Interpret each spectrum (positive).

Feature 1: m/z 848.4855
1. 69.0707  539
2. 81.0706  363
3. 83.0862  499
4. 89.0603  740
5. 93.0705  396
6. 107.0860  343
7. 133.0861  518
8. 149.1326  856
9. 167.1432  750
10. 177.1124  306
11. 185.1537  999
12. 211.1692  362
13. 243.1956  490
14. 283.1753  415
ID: Fragments with one fitting formula: 167.1432 C11H19O+, 149.1326 C11H17+, 133.0861 C6H13O3+, 107.0860 C8H11+, 93.0705 C7H9+, 89.0603 C4H9O2+, 83.0862 C6H11+, 81.0706 C6H9+. No formula scored well. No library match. CE 27.5.

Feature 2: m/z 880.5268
1. 67.0551  123 C5H7+
2. 71.0864  166 C5H11+
3. 81.0707  170 C6H9+
4. 83.0863  109 C6H11+
5. 93.0705  174 C7H9+
6. 95.0862  265 C7H11+
7. 107.0861  135 C8H11+
8. 135.1171  243 C10H15+
9. 145.1014  159 C11H13+
10. 163.1120  369 C11H15O+
11. 227.1281  378 C12H19O4+
12. 283.1543  873 C15H23O5+
13. 313.2740  871 C19H37O3+
14. 521.3845  999 C31H53O6+
ID: Likely formula C43H74O17 ([M+NH4]+, ion C43H78NO17+). CE 27.5.

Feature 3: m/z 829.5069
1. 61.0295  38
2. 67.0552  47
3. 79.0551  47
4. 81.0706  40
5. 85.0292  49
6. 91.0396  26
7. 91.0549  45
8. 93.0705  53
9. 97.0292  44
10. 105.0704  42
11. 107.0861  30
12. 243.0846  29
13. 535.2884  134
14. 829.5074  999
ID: Fragments with one fitting formula: 107.0861 C8H11+, 105.0704 C8H9+, 97.0292 C5H5O2+, 93.0705 C7H9+, 91.0549 C7H7+, 91.0396 C3H7O3+, 81.0706 C6H9+. No formula scored well. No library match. CE 27.5.

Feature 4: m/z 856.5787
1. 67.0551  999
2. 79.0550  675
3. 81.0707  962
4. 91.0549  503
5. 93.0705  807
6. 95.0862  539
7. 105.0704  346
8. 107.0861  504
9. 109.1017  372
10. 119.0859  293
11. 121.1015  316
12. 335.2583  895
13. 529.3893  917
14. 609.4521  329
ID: Fragments with one fitting formula: 121.1015 C9H13+, 119.0859 C9H11+, 109.1017 C8H13+, 107.0861 C8H11+, 105.0704 C8H9+, 95.0862 C7H11+, 93.0705 C7H9+, 91.0549 C7H7+, 81.0707 C6H9+, 79.0550 C6H7+. No formula scored well. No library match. CE 27.5.

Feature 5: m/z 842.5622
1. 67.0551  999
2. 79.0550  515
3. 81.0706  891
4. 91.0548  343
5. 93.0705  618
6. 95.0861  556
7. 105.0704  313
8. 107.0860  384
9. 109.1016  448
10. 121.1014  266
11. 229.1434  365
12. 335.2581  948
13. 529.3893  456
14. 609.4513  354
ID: Fragments with one fitting formula: 121.1014 C9H13+, 109.1016 C8H13+, 107.0860 C8H11+, 105.0704 C8H9+, 95.0861 C7H11+, 93.0705 C7H9+, 91.0548 C7H7+, 81.0706 C6H9+, 79.0550 C6H7+. No formula scored well. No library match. CE 27.5.

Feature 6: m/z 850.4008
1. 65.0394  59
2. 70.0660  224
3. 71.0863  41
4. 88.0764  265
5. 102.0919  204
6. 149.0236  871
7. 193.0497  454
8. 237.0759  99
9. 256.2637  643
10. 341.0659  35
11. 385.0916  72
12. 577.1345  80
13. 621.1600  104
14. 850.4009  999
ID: Fragments with one fitting formula: 102.0919 C5H12NO+, 88.0764 C4H10NO+. No formula scored well. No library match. CE 27.5.

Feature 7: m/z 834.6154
1. 59.0501  243 C3H7O+
2. 71.0864  955 C5H11+
3. 85.1019  745 C6H13+
4. 87.0448  221 C4H7O2+
5. 89.0604  999 C4H9O2+
6. 99.1174  148 C7H15+
7. 117.0915  89 C6H13O2+
8. 133.0862  825 C6H13O3+
9. 155.1795  127 C11H23+
10. 177.1124  393 C8H17O4+
11. 213.2213  201 C14H29O+
12. 271.2631  93 C17H35O2+
13. 547.3325  130 C24H51O13+
14. 834.6144  126 C41H88NO15+ precursor
ID: Tentatively CCCCCCCCCCCCCOCCOCCOCCOCCOCCOCCOCCOCCOCCOCCOCCOCCOCCOCCO or a related isomer (C41H84O15, [M+NH4]+). Likely class: Organooxygen compounds. CE 27.5.
Chance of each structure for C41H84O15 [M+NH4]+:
0.15 CCCCCCCCCCCCCOCCOCCOCCOCCOCCOCCOCCOCCOCCOCCOCCOCCOCCOCCO
0.10 CCCCCCCCCCOCC(C)OCC(C)OCC(C)OCCOCCOCCOCCOCCOCCOCCOCCOCCOCCOCCO (in silico)
0.75 not listed

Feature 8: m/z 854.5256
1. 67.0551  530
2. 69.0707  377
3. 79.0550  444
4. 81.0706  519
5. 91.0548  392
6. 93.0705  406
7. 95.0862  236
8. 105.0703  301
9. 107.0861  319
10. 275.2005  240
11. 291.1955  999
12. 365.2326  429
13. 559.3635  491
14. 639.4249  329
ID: Fragments with one fitting formula: 107.0861 C8H11+, 105.0703 C8H9+, 95.0862 C7H11+, 93.0705 C7H9+, 91.0548 C7H7+, 81.0706 C6H9+, 79.0550 C6H7+. No formula scored well. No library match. CE 27.5.

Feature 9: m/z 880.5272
1. 61.0293  80 C2H5O2+
2. 67.0551  92 C5H7+
3. 71.0864  126 C5H11+
4. 79.0550  85 C6H7+
5. 81.0706  129 C6H9+
6. 83.0863  95 C6H11+
7. 85.0291  113 C4H5O2+
8. 93.0705  126 C7H9+
9. 95.0861  123 C7H11+
10. 145.1013  85 C11H13+
11. 163.1119  138 C11H15O+
12. 283.1541  999 C15H23O5+
13. 313.2738  703 C19H37O3+
14. 521.3842  490 C31H53O6+
ID: Likely formula C43H74O17 ([M+NH4]+, ion C43H78NO17+). CE 27.5.

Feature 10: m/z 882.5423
1. 67.0551  151 C5H7+
2. 71.0864  145 C5H11+
3. 81.0342  317 C5H5O+
4. 81.0706  185 C6H9+
5. 83.0863  161 C6H11+
6. 85.0291  199 C4H5O2+
7. 91.0549  144 C7H7+
8. 193.1227  238 C12H17O2+
9. 211.1331  372 C12H19O3+
10. 267.1594  152 C15H23O4+
11. 285.1698  566 C15H25O5+
12. 313.2738  597 C19H37O3+
13. 505.3893  142 C31H53O5+
14. 523.3998  999 C31H55O6+
ID: Likely formula C43H76O17 ([M+NH4]+, ion C43H80NO17+). CE 27.5.

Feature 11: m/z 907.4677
1. 67.0553  25 C5H7+
2. 69.0343  31 C4H5O+
3. 73.0293  36 C3H5O2+
4. 81.0707  30 C6H9+
5. 85.0293  46 C4H5O2+
6. 91.0397  35 C3H7O3+
7. 93.0706  28 C7H9+
8. 97.0291  52 C5H5O2+
9. 405.1366  45 C15H26NaO11+
10. 467.1894  61 C21H32NaO10+
11. 519.2939  40 C27H44NaO8+
12. 629.2429  61
13. 681.3482  28
14. 907.4679  999 C45H72NaO17+ precursor
ID: Likely formula C45H72O17 ([M+Na]+, ion C45H72NaO17+). CE 27.5.

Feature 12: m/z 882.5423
1. 67.0551  126 C5H7+
2. 71.0863  156 C5H11+
3. 81.0342  246 C5H5O+
4. 81.0706  176 C6H9+
5. 83.0862  141 C6H11+
6. 85.0291  182 C4H5O2+
7. 91.0549  122 C7H7+
8. 95.0861  154 C7H11+
9. 193.1226  190 C12H17O2+
10. 211.1329  197 C12H19O3+
11. 285.1698  326 C15H25O5+
12. 313.2738  646 C19H37O3+
13. 505.3886  181 C31H53O5+
14. 523.3998  999 C31H55O6+
ID: Likely formula C43H76O17 ([M+NH4]+, ion C43H80NO17+). CE 27.5.

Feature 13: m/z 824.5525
1. 67.0551  448 C5H7+
2. 79.0550  402 C6H7+
3. 81.0706  403 C6H9+
4. 91.0549  387 C7H7+
5. 93.0706  443 C7H9+
6. 95.0861  324 C7H11+
7. 105.0704  355 C8H9+
8. 107.0862  206 C8H11+
9. 117.0704  211 C9H9+
10. 119.0860  364 C9H11+
11. 131.0858  205 C10H11+
12. 133.1014  220 C10H13+
13. 145.1014  245 C11H13+
14. 609.4520  999
ID: Ion formula probably C45H78NO12+. CE 27.5.

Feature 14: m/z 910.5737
1. 67.0551  140 C5H7+
2. 71.0864  149 C5H11+
3. 81.0342  300 C5H5O+
4. 81.0706  180 C6H9+
5. 83.0862  147 C6H11+
6. 85.0291  176 C4H5O2+
7. 91.0548  137 C7H7+
8. 95.0861  155 C7H11+
9. 193.1226  212 C12H17O2+
10. 211.1330  381 C12H19O3+
11. 267.1593  143 C15H23O4+
12. 285.1698  549 C15H25O5+
13. 341.3052  539 C21H41O3+
14. 551.4310  999 C33H59O6+
ID: Likely formula C45H80O17 ([M+NH4]+, ion C45H84NO17+). CE 27.5.

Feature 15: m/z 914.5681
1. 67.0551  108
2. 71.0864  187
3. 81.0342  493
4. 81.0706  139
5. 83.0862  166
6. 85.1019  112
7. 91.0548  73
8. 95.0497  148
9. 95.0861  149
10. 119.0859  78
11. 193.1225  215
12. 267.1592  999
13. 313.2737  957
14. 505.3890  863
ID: Fragments with one fitting formula: 119.0859 C9H11+, 95.0861 C7H11+, 95.0497 C6H7O+, 91.0548 C7H7+, 85.1019 C6H13+, 83.0862 C6H11+, 81.0706 C6H9+, 81.0342 C5H5O+. No formula scored well. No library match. CE 27.5.

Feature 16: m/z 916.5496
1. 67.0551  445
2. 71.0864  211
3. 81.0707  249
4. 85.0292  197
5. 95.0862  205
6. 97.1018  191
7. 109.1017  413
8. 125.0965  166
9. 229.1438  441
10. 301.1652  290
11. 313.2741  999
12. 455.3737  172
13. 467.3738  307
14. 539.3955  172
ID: Fragments with one fitting formula: 125.0965 C8H13O+, 109.1017 C8H13+, 97.1018 C7H13+, 95.0862 C7H11+, 85.0292 C4H5O2+, 81.0707 C6H9+. No formula scored well. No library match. CE 27.5.

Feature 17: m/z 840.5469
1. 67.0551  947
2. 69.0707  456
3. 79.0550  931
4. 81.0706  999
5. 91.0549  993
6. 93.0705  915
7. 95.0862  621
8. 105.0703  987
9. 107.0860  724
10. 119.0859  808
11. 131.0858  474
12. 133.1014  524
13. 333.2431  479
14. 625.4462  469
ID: Fragments with one fitting formula: 133.1014 C10H13+, 131.0858 C10H11+, 119.0859 C9H11+, 107.0860 C8H11+, 105.0703 C8H9+, 95.0862 C7H11+, 93.0705 C7H9+, 91.0549 C7H7+, 81.0706 C6H9+, 79.0550 C6H7+. No formula scored well. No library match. CE 27.5.

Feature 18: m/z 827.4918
1. 61.0293  43 C2H5O2+
2. 67.0551  46 C5H7+
3. 69.0344  35 C4H5O+
4. 73.0292  34 C3H5O2+
5. 79.0550  36 C6H7+
6. 81.0706  51 C6H9+
7. 85.0292  57 C4H5O2+
8. 91.0396  36 C3H7O3+
9. 93.0705  42 C7H9+
10. 95.0863  40 C7H11+
11. 97.0291  40 C5H5O2+
12. 243.0846  30 C9H16NaO6+
13. 519.2949  76
14. 827.4921  999 C45H72NaO12+ precursor
ID: Likely formula C45H72O12 ([M+Na]+, ion C45H72NaO12+). CE 27.5.

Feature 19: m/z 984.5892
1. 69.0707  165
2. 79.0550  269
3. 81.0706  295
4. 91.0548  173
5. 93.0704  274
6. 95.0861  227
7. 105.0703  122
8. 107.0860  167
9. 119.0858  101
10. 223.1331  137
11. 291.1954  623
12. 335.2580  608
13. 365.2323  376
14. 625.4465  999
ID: Fragments with one fitting formula: 119.0858 C9H11+, 107.0860 C8H11+, 105.0703 C8H9+, 95.0861 C7H11+, 93.0704 C7H9+, 91.0548 C7H7+, 81.0706 C6H9+, 79.0550 C6H7+. No formula scored well. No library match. CE 27.5.

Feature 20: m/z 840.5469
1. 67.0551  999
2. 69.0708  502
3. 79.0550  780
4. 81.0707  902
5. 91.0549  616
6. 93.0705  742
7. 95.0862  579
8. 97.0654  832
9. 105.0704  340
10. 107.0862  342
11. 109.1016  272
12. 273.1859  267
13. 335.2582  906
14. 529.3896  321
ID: Fragments with one fitting formula: 109.1016 C8H13+, 107.0862 C8H11+, 105.0704 C8H9+, 97.0654 C6H9O+, 95.0862 C7H11+, 93.0705 C7H9+, 91.0549 C7H7+, 79.0550 C6H7+. No formula scored well. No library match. CE 27.5.

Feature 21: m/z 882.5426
1. 67.0551  190 C5H7+
2. 71.0864  170 C5H11+
3. 81.0706  530 C6H9+
4. 91.0549  133 C7H7+
5. 95.0862  235 C7H11+
6. 105.0705  217 C8H9+
7. 119.0860  139 C9H11+
8. 123.1171  212 C9H15+
9. 147.1171  438 C11H15+
10. 165.1279  151 C11H17O+
11. 267.1594  736 C15H23O4+
12. 285.1699  847 C15H25O5+
13. 313.2740  888 C19H37O3+
14. 523.3999  999 C31H55O6+
ID: Likely formula C43H76O17 ([M+NH4]+, ion C43H80NO17+). CE 27.5.

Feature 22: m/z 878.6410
1. 71.0863  902 C5H11+
2. 85.1019  999 C6H13+
3. 87.0448  176 C4H7O2+
4. 89.0604  853 C4H9O2+
5. 99.1172  135 C7H15+
6. 117.0914  187 C6H13O2+
7. 133.0861  674 C6H13O3+
8. 141.1641  115 C10H21+
9. 177.1124  307 C8H17O4+
10. 199.2061  353 C13H27O+
11. 221.1380  77 C10H21O5+
12. 257.2476  328 C16H33O2+
13. 547.3312  129
14. 878.6458  152 C43H92NO16+ precursor
ID: Tentatively CCCCCCCCCCCCCOCCOCCOCCOCCOCCOCCOCCOCCOCCOCCOCCOCCOCCOCCOCCO or a related isomer (C43H88O16, [M+NH4]+). Likely class: Organooxygen compounds. CE 27.5.
Chance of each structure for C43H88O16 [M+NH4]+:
0.14 CCCCCCCCCCCCCOCCOCCOCCOCCOCCOCCOCCOCCOCCOCCOCCOCCOCCOCCOCCO
0.86 not listed

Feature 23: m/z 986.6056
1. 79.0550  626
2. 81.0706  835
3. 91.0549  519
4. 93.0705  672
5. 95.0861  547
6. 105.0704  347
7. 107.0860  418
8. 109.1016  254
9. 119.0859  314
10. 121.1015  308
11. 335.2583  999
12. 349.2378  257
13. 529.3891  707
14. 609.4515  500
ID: Fragments with one fitting formula: 121.1015 C9H13+, 119.0859 C9H11+, 109.1016 C8H13+, 107.0860 C8H11+, 105.0704 C8H9+, 95.0861 C7H11+, 93.0705 C7H9+, 91.0549 C7H7+, 81.0706 C6H9+, 79.0550 C6H7+. No formula scored well. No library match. CE 27.5.

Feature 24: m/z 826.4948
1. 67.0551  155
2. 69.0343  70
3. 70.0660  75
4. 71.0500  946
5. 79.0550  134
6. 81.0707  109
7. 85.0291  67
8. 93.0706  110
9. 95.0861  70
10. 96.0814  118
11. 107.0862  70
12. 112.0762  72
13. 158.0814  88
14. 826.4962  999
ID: Fragments with one fitting formula: 158.0814 C7H12NO3+, 112.0762 C6H10NO+, 107.0862 C8H11+, 96.0814 C6H10N+, 95.0861 C7H11+, 93.0706 C7H9+, 85.0291 C4H5O2+, 79.0550 C6H7+. No formula scored well. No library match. CE 27.5.

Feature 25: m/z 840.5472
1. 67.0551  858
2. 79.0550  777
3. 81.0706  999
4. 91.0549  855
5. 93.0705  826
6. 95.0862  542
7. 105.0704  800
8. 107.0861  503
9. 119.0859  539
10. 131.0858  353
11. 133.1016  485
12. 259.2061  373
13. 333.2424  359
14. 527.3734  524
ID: Fragments with one fitting formula: 133.1016 C10H13+, 131.0858 C10H11+, 119.0859 C9H11+, 107.0861 C8H11+, 105.0704 C8H9+, 95.0862 C7H11+, 93.0705 C7H9+, 91.0549 C7H7+, 81.0706 C6H9+. No formula scored well. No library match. CE 27.5.

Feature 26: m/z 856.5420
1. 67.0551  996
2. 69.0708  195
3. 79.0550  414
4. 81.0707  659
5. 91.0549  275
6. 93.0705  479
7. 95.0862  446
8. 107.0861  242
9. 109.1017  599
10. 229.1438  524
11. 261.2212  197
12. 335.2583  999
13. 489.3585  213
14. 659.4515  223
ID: Fragments with one fitting formula: 109.1017 C8H13+, 107.0861 C8H11+, 95.0862 C7H11+, 93.0705 C7H9+, 91.0549 C7H7+, 81.0707 C6H9+, 79.0550 C6H7+. No formula scored well. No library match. CE 27.5.

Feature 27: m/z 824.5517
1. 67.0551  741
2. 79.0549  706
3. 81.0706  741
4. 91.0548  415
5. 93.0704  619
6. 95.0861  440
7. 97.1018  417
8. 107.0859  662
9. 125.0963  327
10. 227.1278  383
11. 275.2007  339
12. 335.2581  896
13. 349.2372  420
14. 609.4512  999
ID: Fragments with one fitting formula: 125.0963 C8H13O+, 107.0859 C8H11+, 97.1018 C7H13+, 95.0861 C7H11+, 93.0704 C7H9+, 91.0548 C7H7+, 81.0706 C6H9+, 79.0549 C6H7+. No formula scored well. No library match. CE 27.5.

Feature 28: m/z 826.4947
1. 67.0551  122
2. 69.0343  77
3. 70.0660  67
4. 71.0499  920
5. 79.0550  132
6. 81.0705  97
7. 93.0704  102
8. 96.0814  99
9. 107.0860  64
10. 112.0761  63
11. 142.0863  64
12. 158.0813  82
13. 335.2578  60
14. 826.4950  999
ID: Fragments with one fitting formula: 158.0813 C7H12NO3+, 142.0863 C7H12NO2+, 112.0761 C6H10NO+, 107.0860 C8H11+, 96.0814 C6H10N+, 93.0704 C7H9+, 81.0705 C6H9+, 79.0550 C6H7+. No formula scored well. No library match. CE 27.5.

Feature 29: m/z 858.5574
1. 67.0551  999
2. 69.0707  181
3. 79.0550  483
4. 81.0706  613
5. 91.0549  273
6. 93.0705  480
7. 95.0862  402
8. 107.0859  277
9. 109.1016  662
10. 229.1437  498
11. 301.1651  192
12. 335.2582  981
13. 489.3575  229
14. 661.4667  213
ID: Fragments with one fitting formula: 109.1016 C8H13+, 107.0859 C8H11+, 95.0862 C7H11+, 93.0705 C7H9+, 91.0549 C7H7+, 81.0706 C6H9+, 79.0550 C6H7+. No formula scored well. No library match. CE 27.5.
